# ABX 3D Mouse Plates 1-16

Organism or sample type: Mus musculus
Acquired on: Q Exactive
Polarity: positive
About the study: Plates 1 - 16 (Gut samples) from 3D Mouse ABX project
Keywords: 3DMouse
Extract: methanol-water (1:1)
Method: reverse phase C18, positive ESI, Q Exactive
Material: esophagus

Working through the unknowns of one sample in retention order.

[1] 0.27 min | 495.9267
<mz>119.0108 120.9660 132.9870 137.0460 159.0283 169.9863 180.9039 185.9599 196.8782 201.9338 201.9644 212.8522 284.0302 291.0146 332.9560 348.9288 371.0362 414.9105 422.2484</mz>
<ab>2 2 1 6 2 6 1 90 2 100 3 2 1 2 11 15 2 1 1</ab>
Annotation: Reads as inorganic or metal-containing ion. (p = 0.80)

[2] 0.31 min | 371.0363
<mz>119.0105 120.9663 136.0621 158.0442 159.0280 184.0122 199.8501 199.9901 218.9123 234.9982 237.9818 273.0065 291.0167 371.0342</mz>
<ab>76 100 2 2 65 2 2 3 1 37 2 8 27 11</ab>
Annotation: [M+Na]+ of C10H13N4O8P, probably Inosine-5'-monophosphate, O=c1nc[nH]c2c1ncn2C1OC(COP(=O)(O)O)C(O)C1O. Likely class: Purine nucleotides. (p = 0.73).
Ranked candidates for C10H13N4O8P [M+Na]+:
Inosine-5'-monophosphate, O=c1nc[nH]c2c1ncn2C1OC(COP(=O)(O)O)C(O)C1O: 0.73
none of these: 0.27
Peak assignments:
119.0105: C5H4NaO2+
371.0342: C10H13N4NaO8P+ (precursor)

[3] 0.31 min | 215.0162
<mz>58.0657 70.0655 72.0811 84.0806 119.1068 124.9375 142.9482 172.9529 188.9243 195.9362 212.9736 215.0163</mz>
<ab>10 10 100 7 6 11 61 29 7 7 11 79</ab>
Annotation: Ion formula probably C6H8NaO7+. This scan alone may not settle the call. Much of the strong signal is not assigned to this ion.

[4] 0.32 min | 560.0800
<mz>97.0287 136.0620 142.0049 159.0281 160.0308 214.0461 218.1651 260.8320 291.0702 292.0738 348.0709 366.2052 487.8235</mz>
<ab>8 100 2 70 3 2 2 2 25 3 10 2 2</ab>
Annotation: Likely formula C15H23N5O14P2 ([M+H]+, ion C15H24N5O14P2+). Likely class: Purine nucleotides. This scan alone may not settle the call. (p = 0.82).
Ranked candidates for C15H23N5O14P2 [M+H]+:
Adenosine 5'-diphosphoribose, Nc1ncnc2c1ncn2C1OC(COP(=O)(O)OP(=O)(O)OCC2OC(O)C(O)C2O)C(O)C1O: 0.10
none of these: 0.90
Peak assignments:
97.0287: C5H5O2+
136.0620: C5H6N5+

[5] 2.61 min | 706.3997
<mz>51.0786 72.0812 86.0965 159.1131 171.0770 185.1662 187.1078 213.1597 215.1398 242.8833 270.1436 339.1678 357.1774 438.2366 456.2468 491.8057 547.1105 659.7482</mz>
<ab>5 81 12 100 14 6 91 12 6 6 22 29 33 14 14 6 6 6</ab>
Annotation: Ion formula probably C30H56N7O12+. This scan alone may not settle the call. (p = 0.73).
Ranked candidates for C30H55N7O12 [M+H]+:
CC(C)CC(NC(=O)C(NC(=O)C(CO)NC(=O)C(NC(=O)C(NC(=O)C(N)CO)C(C)C)C(C)O)C(C)C)C(=O)NC(C(=O)O)C(C)O (in silico): 0.11
none of these: 0.89
Peak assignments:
72.0812: C4H10N+
86.0965: C5H12N+
159.1131: C7H15N2O2+
171.0770: C7H11N2O3+
187.1078: C8H15N2O3+
213.1597: C11H21N2O2+
215.1398: C10H19N2O3+
339.1678: C15H23N4O5+
456.2468: C20H34N5O7+

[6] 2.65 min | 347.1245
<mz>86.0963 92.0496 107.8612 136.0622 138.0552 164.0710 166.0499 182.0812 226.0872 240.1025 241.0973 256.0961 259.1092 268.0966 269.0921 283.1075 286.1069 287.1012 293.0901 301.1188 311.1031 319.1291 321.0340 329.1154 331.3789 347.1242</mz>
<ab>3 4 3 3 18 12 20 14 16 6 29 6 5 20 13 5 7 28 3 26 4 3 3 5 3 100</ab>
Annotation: Likely formula C17H18N2O6 ([M+H]+, ion C17H19N2O6+). (p = 0.80).
Peak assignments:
86.0963: C5H12N+
92.0496: C6H6N+
138.0552: C7H8NO2+
164.0710: C9H10NO2+
166.0499: C8H8NO3+
182.0812: C9H12NO3+
226.0872: C14H12NO2+
240.1025: C15H14NO2+
241.0973: C14H13N2O2+
256.0961: C15H14NO3+ (loss of C2H5NO3)
259.1092: C14H15N2O3+ (loss of C3H4O3)
268.0966: C16H14NO3+ (loss of CH5NO3)
269.0921: C15H13N2O3+ (loss of C2H6O3)
283.1075: C16H15N2O3+ (loss of CH2O2 + H2O)
286.1069: C16H16NO4+ (loss of CH3NO2)
293.0901: C14H15NO6+•
301.1188: C16H17N2O4+ (loss of CH2O2)
311.1031: C17H15N2O4+ (loss of 2 H2O)
319.1291: C16H19N2O5+ (loss of CO)
347.1242: C17H19N2O6+ (precursor)

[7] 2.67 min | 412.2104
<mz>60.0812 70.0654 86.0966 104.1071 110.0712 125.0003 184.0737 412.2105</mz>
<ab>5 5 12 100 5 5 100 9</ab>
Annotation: A weak lead: LPC 9:1;O, C17H34NO8P, [M+H]+. (p = 0.75).
Peak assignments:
60.0812: C3H10N+
70.0654: C4H8N+
86.0966: C5H12N+
104.1071: C5H14NO+
125.0003: C2H6O4P+
184.0737: C5H15NO4P+
412.2105: C17H35NO8P+ (precursor)

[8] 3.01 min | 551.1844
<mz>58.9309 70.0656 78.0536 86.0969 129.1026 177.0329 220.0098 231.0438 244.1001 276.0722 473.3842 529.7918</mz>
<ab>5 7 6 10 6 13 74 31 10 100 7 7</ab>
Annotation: Fragments with one fitting formula: 129.1026 C6H13N2O+, 86.0969 C5H12N+, 70.0656 C4H8N+. No formula scored well. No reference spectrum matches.

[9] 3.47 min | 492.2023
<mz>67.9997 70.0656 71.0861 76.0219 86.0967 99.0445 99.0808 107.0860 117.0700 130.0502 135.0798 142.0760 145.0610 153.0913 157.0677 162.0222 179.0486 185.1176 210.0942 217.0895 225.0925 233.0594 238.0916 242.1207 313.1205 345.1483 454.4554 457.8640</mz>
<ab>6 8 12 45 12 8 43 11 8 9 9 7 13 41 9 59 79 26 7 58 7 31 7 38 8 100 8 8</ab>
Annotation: Likely formula C20H33N3O9S ([M+H]+, ion C20H34N3O9S+). Likely class: Carboxylic acids and derivatives. (p = 0.88).
Ranked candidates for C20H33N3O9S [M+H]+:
CCCCCC(=O)CC(SCC(NC(=O)CCC(N)C(=O)O)C(=O)NCC(=O)O)C(=O)OC (in silico): 0.15
none of these: 0.85
Peak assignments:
70.0656: C4H8N+
71.0861: C5H11+
76.0219: C2H6NS+
86.0967: C5H12N+
99.0445: C5H7O2+
99.0808: C6H11O+
107.0860: C8H11+
117.0700: C9H9+
130.0502: C5H8NO3+
135.0798: C9H11O+
145.0610: C5H9N2O3+
153.0913: C9H13O2+
157.0677: C8H13OS+
162.0222: C5H8NO3S+
185.1176: C10H17O3+
210.0942: C11H16NOS+
217.0895: C10H17O3S+
238.0916: C8H16NO7+
242.1207: C12H20NO2S+
345.1483: C15H25N2O5S+

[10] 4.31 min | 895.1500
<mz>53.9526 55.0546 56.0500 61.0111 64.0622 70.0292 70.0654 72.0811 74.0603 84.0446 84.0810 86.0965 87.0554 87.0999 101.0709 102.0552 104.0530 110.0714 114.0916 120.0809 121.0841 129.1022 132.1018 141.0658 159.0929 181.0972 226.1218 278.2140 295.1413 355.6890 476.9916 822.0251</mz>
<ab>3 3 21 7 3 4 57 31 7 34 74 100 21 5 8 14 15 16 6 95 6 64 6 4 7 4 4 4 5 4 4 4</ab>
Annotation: Fragments with one fitting formula: 129.1022 C6H13N2O+, 120.0809 C8H10N+, 114.0916 C6H12NO+, 110.0714 C5H8N3+, 102.0552 C4H8NO2+, 101.0709 C4H9N2O+, 87.0554 C3H7N2O+, 86.0965 C5H12N+, 84.0810 C5H10N+, 84.0446 C4H6NO+, 74.0603 C3H8NO+, 72.0811 C4H10N+, 70.0654 C4H8N+, 56.0500 C3H6N+. Commonly read as 120.0809 (phenylalanine immonium), 110.0714 (histidine immonium), 86.0965 (leucine or isoleucine immonium), though other structures fit. No formula scored well. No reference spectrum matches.

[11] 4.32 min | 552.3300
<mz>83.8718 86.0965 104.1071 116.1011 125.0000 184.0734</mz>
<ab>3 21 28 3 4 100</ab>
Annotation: A weak lead: LPC 18:2;O2, C26H50NO9P, [M+H]+. (p = 0.91).
Peak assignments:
86.0965: C5H12N+
104.1071: C5H14NO+
125.0000: C2H6O4P+
184.0734: C5H15NO4P+

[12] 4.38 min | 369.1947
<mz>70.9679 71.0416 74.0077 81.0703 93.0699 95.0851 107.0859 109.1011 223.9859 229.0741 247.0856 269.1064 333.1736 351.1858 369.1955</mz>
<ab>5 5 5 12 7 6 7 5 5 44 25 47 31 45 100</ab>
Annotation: Ion formula probably C17H29N4O3S+. This scan alone may not settle the call. (p = 0.68).
Peak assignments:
81.0703: C6H9+
93.0699: C7H9+
95.0851: C7H11+
107.0859: C8H11+
109.1011: C8H13+
247.0856: C8H15N4O3S+
269.1064: C11H17N4O2S+
333.1736: C17H25N4OS+ (loss of 2 H2O)
351.1858: C17H27N4O2S+ (loss of H2O)
369.1955: C17H29N4O3S+ (precursor)

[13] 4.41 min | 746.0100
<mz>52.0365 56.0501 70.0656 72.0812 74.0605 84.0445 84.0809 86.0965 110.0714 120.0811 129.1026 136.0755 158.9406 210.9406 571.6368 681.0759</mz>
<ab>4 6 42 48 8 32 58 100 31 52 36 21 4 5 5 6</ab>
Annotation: Fragments with one fitting formula: 129.1026 C6H13N2O+, 120.0811 C8H10N+, 110.0714 C5H8N3+, 86.0965 C5H12N+, 84.0809 C5H10N+, 84.0445 C4H6NO+, 74.0605 C3H8NO+, 72.0812 C4H10N+, 70.0656 C4H8N+, 56.0501 C3H6N+. Commonly read as 120.0811 (phenylalanine immonium), 110.0714 (histidine immonium), 86.0965 (leucine or isoleucine immonium), though other structures fit. No formula scored well. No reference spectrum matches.

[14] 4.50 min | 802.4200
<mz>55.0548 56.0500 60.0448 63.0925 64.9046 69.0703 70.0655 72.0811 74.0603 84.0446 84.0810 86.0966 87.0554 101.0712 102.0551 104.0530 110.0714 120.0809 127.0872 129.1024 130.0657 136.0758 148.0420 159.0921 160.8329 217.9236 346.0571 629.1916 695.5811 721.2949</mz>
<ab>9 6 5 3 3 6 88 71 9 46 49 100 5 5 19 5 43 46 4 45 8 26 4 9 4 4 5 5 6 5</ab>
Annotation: Fragments with one fitting formula: 159.0921 C10H11N2+, 136.0758 C8H10NO+, 130.0657 C9H8N+, 129.1024 C6H13N2O+, 120.0809 C8H10N+, 110.0714 C5H8N3+, 102.0551 C4H8NO2+, 101.0712 C4H9N2O+, 87.0554 C3H7N2O+, 86.0966 C5H12N+, 84.0810 C5H10N+, 84.0446 C4H6NO+, 74.0603 C3H8NO+, 72.0811 C4H10N+, 70.0655 C4H8N+, 69.0703 C5H9+, 60.0448 C2H6NO+, 56.0500 C3H6N+, 55.0548 C4H7+. Commonly read as 136.0758 (tyrosine immonium), 120.0809 (phenylalanine immonium), 110.0714 (histidine immonium), though other structures fit. No formula scored well. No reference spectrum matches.

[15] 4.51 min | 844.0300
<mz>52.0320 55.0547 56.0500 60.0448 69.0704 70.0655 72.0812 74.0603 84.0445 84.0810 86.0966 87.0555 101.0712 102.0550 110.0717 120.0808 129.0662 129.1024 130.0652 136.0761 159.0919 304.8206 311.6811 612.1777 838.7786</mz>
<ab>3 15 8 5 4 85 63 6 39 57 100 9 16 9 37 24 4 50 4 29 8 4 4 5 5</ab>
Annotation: Fragments with one fitting formula: 159.0919 C10H11N2+, 136.0761 C8H10NO+, 129.1024 C6H13N2O+, 120.0808 C8H10N+, 102.0550 C4H8NO2+, 101.0712 C4H9N2O+, 87.0555 C3H7N2O+, 86.0966 C5H12N+, 84.0810 C5H10N+, 84.0445 C4H6NO+, 74.0603 C3H8NO+, 72.0812 C4H10N+, 70.0655 C4H8N+, 56.0500 C3H6N+, 55.0547 C4H7+. Commonly read as 136.0761 (tyrosine immonium), 120.0808 (phenylalanine immonium), 86.0966 (leucine or isoleucine immonium), though other structures fit. No formula scored well. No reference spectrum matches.
